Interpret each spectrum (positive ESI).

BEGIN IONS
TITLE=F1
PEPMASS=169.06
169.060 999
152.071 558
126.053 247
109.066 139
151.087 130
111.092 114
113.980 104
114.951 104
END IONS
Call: Formula: undetermined. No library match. Eluted at 582 s.

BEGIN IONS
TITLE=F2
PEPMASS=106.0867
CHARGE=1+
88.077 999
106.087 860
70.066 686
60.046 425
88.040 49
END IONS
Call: Small ions: 88.077 C4H10NO+. Formula: undetermined. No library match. Eluted at 586 s.

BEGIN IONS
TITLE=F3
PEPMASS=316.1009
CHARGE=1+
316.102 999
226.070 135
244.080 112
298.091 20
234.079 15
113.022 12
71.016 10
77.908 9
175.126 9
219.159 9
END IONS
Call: Formula: undetermined. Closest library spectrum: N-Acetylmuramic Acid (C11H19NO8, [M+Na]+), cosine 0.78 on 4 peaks; too weak to name it. Eluted at 584 s.

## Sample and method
Species: Rhodospirillales_bacterium
Acquired on: Q Exactive
Preparation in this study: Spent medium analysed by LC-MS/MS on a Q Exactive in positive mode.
Sample metadata: material: spent medium; strain: URHD0017; treatment: bacterial isolate incubation in plant exudates; method: Q Exactive, positive mode, LC-MS/MS
Dataset: Avena isolates exudates uptake
